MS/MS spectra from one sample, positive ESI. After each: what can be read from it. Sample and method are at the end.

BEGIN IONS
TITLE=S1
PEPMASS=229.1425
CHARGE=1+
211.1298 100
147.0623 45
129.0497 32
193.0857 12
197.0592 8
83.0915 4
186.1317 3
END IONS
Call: Ion formula probably C12H21O4+. This scan alone may not settle the call. RT = 10.2 min

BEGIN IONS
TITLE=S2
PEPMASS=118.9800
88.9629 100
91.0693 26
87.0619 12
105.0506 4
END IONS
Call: Reads as inorganic or metal-containing ion. This scan alone may not settle the call. RT = 10.2 min

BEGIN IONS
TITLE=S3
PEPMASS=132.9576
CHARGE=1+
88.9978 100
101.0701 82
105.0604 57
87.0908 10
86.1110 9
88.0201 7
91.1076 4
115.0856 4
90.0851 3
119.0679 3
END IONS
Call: Reads as inorganic or metal-containing ion. This scan alone may not settle the call. RT = 10.2 min

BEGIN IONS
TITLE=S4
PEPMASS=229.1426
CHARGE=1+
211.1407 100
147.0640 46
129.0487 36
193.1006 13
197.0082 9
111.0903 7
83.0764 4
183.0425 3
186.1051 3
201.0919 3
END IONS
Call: Ion formula probably C12H21O4+. This scan alone may not settle the call. Some main peaks are unassigned, so the spectrum may be mixed. RT = 10.2 min

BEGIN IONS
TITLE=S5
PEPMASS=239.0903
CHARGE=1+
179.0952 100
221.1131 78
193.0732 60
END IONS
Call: Ion formula probably C12H15O5+. This scan alone may not settle the call. Some main peaks are unassigned, so the spectrum may be mixed. RT = 10.2 min

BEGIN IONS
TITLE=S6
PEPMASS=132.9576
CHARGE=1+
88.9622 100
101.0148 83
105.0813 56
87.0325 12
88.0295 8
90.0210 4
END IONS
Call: Reads as inorganic or metal-containing ion. This scan alone may not settle the call. RT = 10.2 min

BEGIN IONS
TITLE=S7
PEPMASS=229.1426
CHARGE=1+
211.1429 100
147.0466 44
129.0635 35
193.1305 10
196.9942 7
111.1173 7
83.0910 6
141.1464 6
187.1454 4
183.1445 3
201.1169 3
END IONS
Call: Ion formula probably C12H21O4+. This scan alone may not settle the call. Some main peaks are unassigned, so the spectrum may be mixed. RT = 10.2 min

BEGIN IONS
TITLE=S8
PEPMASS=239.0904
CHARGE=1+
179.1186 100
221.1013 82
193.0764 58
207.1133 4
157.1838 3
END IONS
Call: Ion formula probably C12H15O5+. This scan alone may not settle the call. Some main peaks are unassigned, so the spectrum may be mixed. RT = 10.3 min

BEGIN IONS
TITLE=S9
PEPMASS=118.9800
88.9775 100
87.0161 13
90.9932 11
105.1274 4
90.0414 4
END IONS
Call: Reads as inorganic or metal-containing ion. This scan alone may not settle the call. RT = 10.3 min

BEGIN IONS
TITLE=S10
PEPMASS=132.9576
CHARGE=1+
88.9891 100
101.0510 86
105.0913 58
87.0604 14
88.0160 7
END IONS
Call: Reads as inorganic or metal-containing ion. This scan alone may not settle the call. RT = 10.3 min

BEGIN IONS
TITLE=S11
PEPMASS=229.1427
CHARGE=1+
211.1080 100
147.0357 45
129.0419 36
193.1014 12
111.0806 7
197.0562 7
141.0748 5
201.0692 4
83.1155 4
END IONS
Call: Ion formula probably C12H21O4+. This scan alone may not settle the call. Some main peaks are unassigned, so the spectrum may be mixed. RT = 10.3 min

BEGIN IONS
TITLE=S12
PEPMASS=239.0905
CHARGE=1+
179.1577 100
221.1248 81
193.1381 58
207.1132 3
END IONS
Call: Ion formula probably C12H15O5+. This scan alone may not settle the call. Some main peaks are unassigned, so the spectrum may be mixed. RT = 10.3 min

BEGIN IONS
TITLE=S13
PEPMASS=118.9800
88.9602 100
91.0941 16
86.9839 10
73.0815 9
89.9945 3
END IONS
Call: Reads as inorganic or metal-containing ion. This scan alone may not settle the call. RT = 10.3 min

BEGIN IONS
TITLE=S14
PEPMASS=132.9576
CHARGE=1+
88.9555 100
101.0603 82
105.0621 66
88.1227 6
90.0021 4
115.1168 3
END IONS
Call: Reads as inorganic or metal-containing ion. This scan alone may not settle the call. RT = 10.3 min

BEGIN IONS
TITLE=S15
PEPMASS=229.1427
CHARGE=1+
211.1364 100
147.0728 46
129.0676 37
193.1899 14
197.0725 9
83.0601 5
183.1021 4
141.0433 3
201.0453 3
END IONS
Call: Ion formula probably C12H21O4+. This scan alone may not settle the call. Some main peaks are unassigned, so the spectrum may be mixed. RT = 10.3 min

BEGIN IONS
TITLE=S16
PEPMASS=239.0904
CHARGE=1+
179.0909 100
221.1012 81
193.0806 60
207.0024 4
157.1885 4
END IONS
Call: Ion formula probably C12H15O5+. This scan alone may not settle the call. Some main peaks are unassigned, so the spectrum may be mixed. RT = 10.3 min

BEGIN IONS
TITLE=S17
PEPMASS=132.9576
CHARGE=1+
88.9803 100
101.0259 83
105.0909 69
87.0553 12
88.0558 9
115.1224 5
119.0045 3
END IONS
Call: Reads as inorganic or metal-containing ion. This scan alone may not settle the call. RT = 10.3 min

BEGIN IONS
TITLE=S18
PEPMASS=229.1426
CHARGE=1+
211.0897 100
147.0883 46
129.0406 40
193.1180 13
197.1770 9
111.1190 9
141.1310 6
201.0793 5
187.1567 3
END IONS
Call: Ion formula probably C12H21O4+. This scan alone may not settle the call. Some main peaks are unassigned, so the spectrum may be mixed. RT = 10.3 min

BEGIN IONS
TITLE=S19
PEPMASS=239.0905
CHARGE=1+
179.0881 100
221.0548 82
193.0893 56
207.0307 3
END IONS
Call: Ion formula probably C12H15O5+. This scan alone may not settle the call. Some main peaks are unassigned, so the spectrum may be mixed. RT = 10.3 min

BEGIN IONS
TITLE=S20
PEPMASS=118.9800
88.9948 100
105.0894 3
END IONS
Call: Reads as inorganic or metal-containing ion. This scan alone may not settle the call. RT = 10.3 min

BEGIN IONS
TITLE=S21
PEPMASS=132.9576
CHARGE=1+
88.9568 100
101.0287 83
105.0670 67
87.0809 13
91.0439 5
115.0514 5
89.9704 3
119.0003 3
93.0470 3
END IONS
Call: Reads as inorganic or metal-containing ion. This scan alone may not settle the call. RT = 10.3 min

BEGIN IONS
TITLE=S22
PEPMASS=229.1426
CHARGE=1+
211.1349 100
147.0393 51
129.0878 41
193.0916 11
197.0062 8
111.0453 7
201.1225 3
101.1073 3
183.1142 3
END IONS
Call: Ion formula probably C12H21O4+. This scan alone may not settle the call. Some main peaks are unassigned, so the spectrum may be mixed. RT = 10.3 min

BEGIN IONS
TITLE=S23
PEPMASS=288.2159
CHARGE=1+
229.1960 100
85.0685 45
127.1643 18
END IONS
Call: Ion formula C15H30NO4+; adduct and structure open. This scan alone may not settle the call. Some main peaks are unassigned, so the spectrum may be mixed. RT = 10.3 min

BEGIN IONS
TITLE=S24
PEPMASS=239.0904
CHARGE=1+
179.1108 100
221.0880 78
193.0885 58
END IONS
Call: Ion formula probably C12H15O5+. This scan alone may not settle the call. Some main peaks are unassigned, so the spectrum may be mixed. RT = 10.3 min

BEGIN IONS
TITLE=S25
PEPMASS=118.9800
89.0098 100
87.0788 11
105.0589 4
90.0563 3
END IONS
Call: Reads as inorganic or metal-containing ion. This scan alone may not settle the call. RT = 10.3 min

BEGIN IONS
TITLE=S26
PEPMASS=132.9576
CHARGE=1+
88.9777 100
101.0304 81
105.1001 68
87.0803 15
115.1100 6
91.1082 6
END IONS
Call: Reads as inorganic or metal-containing ion. This scan alone may not settle the call. RT = 10.3 min

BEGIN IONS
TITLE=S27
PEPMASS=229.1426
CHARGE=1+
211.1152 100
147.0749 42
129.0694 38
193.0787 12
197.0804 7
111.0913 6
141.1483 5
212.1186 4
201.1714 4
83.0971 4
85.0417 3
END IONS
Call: Ion formula probably C12H21O4+. This scan alone may not settle the call. Some main peaks are unassigned, so the spectrum may be mixed. RT = 10.3 min

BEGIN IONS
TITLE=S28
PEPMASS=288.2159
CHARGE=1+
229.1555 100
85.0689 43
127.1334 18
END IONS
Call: Ion formula probably C15H30NO4+. This scan alone may not settle the call. Some main peaks are unassigned, so the spectrum may be mixed. RT = 10.3 min

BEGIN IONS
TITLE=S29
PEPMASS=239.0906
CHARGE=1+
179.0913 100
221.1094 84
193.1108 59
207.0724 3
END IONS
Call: Ion formula probably C12H15O5+. This scan alone may not settle the call. Some main peaks are unassigned, so the spectrum may be mixed. RT = 10.3 min

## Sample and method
Species: Homo sapiens
MS platform: LTQ Orbitrap Velos (Thermo Scientific)
Material: maternal plasma
Project: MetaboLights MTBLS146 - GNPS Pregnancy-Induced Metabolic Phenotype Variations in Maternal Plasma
Tags: Homo sapiens
